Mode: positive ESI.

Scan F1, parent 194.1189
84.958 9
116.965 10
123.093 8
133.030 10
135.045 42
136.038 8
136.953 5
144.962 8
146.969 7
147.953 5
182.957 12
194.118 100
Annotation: Composition C11H16NO2+; not identified further. This scan alone may not settle the call. Retention time: 92 s.

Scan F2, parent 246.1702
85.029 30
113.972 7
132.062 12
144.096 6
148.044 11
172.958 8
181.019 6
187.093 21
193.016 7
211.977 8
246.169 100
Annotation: Composition C12H24NO4+; not identified further. Retention time: 105 s.

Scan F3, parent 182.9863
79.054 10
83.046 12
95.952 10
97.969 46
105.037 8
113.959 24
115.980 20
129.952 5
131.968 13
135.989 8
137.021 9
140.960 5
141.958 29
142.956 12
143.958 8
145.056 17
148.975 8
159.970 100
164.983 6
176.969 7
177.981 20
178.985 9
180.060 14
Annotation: Likely inorganic or metal-containing ion. Retention time: 116 s.

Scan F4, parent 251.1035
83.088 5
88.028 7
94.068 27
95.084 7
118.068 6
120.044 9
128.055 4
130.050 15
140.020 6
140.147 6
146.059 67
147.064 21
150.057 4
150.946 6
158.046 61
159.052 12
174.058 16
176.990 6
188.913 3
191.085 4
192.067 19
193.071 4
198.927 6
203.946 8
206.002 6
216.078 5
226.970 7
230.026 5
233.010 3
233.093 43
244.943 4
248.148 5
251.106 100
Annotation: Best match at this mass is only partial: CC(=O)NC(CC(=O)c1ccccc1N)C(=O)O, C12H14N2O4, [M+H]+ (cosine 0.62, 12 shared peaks). Ranked ion formulas (unconfirmed): C12H15N2O4+ (score 0.92, explains 58%). The first would be C12H14N2O4 as [M+H]+. Assuming C12H15N2O4+: fragment formulas: 233.093 C12H13N2O3+, 192.067 C10H10NO3+, 158.046 C6H8NO4+, 146.059 C9H8NO+, 130.050 C5H8NO3+, 120.044 C7H6NO+, 95.084 C7H11+. Losses from the precursor: H2O to 233.093. Retention time: 118 s.

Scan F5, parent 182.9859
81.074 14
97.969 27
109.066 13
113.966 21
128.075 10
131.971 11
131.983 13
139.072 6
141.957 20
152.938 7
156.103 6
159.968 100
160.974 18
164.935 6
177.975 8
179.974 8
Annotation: Likely inorganic or metal-containing ion. Retention time: 118 s.

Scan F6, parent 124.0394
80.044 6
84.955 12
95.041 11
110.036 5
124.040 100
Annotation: Ion formula probably C6H6NO2+. Retention time: 119 s.

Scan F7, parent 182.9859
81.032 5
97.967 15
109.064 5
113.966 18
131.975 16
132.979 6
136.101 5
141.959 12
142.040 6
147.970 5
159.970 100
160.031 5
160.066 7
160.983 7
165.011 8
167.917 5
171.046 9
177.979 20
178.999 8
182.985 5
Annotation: Likely inorganic or metal-containing ion. Retention time: 119 s.

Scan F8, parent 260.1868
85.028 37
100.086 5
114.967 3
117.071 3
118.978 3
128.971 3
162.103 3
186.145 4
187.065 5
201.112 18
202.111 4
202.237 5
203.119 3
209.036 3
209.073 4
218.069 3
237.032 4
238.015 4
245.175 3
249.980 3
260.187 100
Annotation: Ion formula probably C13H26NO4+. Retention time: 122 s.
Peak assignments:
m/z 85.028 C4H5O2+
m/z 117.071 C9H9+
m/z 201.112 C10H17O4+
m/z 260.187 C13H26NO4+ precursor

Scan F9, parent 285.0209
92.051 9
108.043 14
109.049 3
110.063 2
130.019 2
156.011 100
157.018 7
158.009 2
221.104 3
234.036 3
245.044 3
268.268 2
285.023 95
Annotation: [M+H]+ of C10H9ClN4O2S; best candidate, uncertain: Sulfachloropyridazine, Nc1ccc(S(=O)(=O)Nc2ccc(Cl)nn2)cc1. Retention time: 125 s.
Peak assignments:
m/z 156.011 C6H6NO2S+
m/z 157.018 C4H5N4OS+
m/z 285.023 C10H10ClN4O2S+ precursor
Structure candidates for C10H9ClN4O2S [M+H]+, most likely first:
0.57 Sulfachloropyridazine, Nc1ccc(S(=O)(=O)Nc2ccc(Cl)nn2)cc1
0.04 Sulfaclozine, Nc1ccc(S(=O)(=O)Nc2cncc(Cl)n2)cc1
0.39 not listed

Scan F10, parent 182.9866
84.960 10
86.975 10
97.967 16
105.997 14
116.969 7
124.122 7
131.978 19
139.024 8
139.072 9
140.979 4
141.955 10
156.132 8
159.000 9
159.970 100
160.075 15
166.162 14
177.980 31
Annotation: Likely inorganic or metal-containing ion. This scan alone may not settle the call. Retention time: 131 s.

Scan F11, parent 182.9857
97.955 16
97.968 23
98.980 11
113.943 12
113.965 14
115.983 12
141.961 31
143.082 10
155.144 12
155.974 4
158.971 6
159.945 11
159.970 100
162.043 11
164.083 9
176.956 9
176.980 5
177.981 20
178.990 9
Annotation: Likely inorganic or metal-containing ion. Retention time: 136 s.

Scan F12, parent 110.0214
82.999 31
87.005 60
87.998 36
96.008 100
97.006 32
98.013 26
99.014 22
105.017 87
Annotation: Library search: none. No formula scored well. Retention time: 136 s.

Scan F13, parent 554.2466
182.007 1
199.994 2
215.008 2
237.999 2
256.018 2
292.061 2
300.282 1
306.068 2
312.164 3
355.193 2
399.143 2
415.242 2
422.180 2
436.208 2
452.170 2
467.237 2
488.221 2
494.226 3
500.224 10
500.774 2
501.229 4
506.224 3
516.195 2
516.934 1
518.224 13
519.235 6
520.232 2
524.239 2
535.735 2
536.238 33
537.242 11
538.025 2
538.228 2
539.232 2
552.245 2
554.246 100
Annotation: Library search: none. Ranked ion formulas (unconfirmed): C34H37NO4P+ (score 0.86, explains 83%). Assuming C34H37NO4P+: fragments: 536.238 C34H35NO3P+, 524.239 C33H35NO3P+, 436.208 C33H26N+, 415.242 C32H31+. Losses from the precursor: H2O to 536.238, 2 H2O to 518.224, C2H4O2 to 494.226. Retention time: 138 s.

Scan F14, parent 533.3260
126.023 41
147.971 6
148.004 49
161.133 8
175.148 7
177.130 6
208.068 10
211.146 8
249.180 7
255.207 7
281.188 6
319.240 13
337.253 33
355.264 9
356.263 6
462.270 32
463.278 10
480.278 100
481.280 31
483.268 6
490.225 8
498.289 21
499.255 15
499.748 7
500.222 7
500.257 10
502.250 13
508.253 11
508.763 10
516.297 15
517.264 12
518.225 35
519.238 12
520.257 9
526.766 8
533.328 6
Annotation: Tentatively taurohyocholic acid, CC(CCC(=O)NCCS(=O)(=O)O)C1CCC2C3C(O)C(O)C4CC(O)CCC4(C)C3CCC12C or a related isomer (C26H45NO7S, [M+NH4]+). Class: Steroids and steroid derivatives. Retention time: 140 s.
Peak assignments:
m/z 126.023 C2H8NO3S+
m/z 147.971 C3H2NO4S+
m/z 161.133 C12H17+
m/z 175.148 C13H19+
m/z 177.130 C9H21OS+
m/z 249.180 C11H25N2O4+
m/z 255.207 C14H27N2O2+
m/z 356.263 C20H38NO2S+
m/z 462.270 C26H40NO4S+
m/z 480.278 C26H42NO5S+
m/z 498.289 C26H44NO6S+
m/z 516.297 C26H46NO7S+
m/z 533.328 C26H49N2O7S+ precursor

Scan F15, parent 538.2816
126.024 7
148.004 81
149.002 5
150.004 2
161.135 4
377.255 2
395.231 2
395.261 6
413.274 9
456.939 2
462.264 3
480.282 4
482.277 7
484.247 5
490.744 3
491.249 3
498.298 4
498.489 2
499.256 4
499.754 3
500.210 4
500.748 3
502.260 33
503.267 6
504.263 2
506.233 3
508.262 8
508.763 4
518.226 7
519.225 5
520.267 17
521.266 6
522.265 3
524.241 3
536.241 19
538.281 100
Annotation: C26H45NNaO7S+; most likely C26H45NO7S as [M+Na]+. No structure assigned. Class: Steroids and steroid derivatives. Retention time: 141 s.
Peak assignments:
m/z 149.002 C6H6NaOS+
m/z 161.135 C9H21S+
m/z 413.274 C23H41O4S+
m/z 480.282 C26H42NO5S+
m/z 520.267 C26H43NNaO6S+
m/z 538.281 C26H45NNaO7S+ precursor
Structure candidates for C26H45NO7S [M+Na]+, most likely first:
0.30 taurohyocholic acid, CC(CCC(=O)NCCS(=O)(=O)O)C1CCC2C3C(O)C(O)C4CC(O)CCC4(C)C3CCC12C
0.04 CC(CCC(=O)NCCS(=O)(=O)O)C1CCC2C3C(O)CC4CC(O)CCC4(C)C3C(O)CC12C
0.04 CC(CCC(=O)NCCS(=O)(=O)O)C1CCC2C3CC(O)C4CC(O)CCC4(C)C3CC(O)C12C
0.62 not listed

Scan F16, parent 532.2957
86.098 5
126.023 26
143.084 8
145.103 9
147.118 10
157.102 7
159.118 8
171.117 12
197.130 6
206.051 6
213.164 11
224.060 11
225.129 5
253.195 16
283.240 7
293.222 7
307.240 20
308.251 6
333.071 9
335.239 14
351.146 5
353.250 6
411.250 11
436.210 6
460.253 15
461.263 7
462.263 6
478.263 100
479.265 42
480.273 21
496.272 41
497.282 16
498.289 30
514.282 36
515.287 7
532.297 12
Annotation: Tentatively CC(CC(O)C(=O)NCCS(=O)(=O)O)C1CCC2C3C(O)CC4CC(O)CCC4(C)C3CC(O)C12C or a related isomer (C26H45NO8S, [M+H]+). Class: Steroids and steroid derivatives. Retention time: 143 s.
Peak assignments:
m/z 86.098 C5H12N+
m/z 126.023 C2H8NO3S+
m/z 143.084 C11H11+
m/z 157.102 C12H13+
m/z 159.118 C12H15+
m/z 171.117 C13H15+
m/z 213.164 C16H21+
m/z 224.060 C7H14NO5S+
m/z 253.195 C19H25+
m/z 283.240 C21H31+
m/z 307.240 C23H31+
m/z 351.146 C15H27O7S+
m/z 460.253 C26H38NO4S+
m/z 478.263 C26H40NO5S+
m/z 496.272 C26H42NO6S+
m/z 514.282 C26H44NO7S+
m/z 532.297 C26H46NO8S+ precursor
Structure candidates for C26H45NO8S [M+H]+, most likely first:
0.16 CC(CC(O)C(=O)NCCS(=O)(=O)O)C1CCC2C3C(O)CC4CC(O)CCC4(C)C3CC(O)C12C
0.03 CC(CC(O)C(=O)NCCS(=O)(=O)O)C1CC(O)C2C3C(O)CC4CC(O)CCC4(C)C3CCC12C
0.81 not listed

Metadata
Sample origin: Mus musculus
MS platform: Bruker impact HD (Q-TOF)
Preparation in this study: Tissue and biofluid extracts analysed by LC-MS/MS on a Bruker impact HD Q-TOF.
Run details: treatment: poly(I:C) (maternal immune stimulation); time: embryonic day 17.5; material: serum
Project: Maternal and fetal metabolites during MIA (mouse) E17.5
Tags: Microbiome, pregnancy, fetomaternal
Repository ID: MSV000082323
